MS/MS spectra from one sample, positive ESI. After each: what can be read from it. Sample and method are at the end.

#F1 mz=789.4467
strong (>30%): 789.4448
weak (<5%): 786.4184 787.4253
Ion formula probably C34H70NaO18+. Another ion of the same compound would help confirm this. Eluted at 235 s.

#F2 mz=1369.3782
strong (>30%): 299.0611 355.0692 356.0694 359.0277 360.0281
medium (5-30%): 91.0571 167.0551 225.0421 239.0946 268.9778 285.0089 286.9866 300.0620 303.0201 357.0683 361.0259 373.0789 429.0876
Likely siloxane background ion. Confidence 0.95. Eluted at 683 s.

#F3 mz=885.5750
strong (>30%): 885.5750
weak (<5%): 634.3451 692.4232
Composition C42H86NaO17+; not identified further. Another ion of the same compound would help confirm this. Eluted at 457 s.

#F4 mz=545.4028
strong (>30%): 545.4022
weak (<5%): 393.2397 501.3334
Ion formula probably C30H57O8+. This scan alone may not settle the call. Eluted at 588 s.

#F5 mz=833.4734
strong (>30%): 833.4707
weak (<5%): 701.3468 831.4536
Ion formula probably C36H74NaO19+. Another ion of the same compound would help confirm this. Eluted at 239 s.

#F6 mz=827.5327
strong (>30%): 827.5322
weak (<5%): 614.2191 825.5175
Ion formula probably C39H80NaO16+. Another ion of the same compound would help confirm this. Eluted at 429 s.

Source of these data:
Instrument: LTQ Orbitrap Elite
Study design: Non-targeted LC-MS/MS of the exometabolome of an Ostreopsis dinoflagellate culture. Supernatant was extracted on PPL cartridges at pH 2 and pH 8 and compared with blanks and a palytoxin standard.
Sample metadata: run type: blank; method: HCD 25 fragmentation
Study: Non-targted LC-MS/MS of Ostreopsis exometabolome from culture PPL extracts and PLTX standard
Tags: Ostreopsis, DOM, exometabolome
Repository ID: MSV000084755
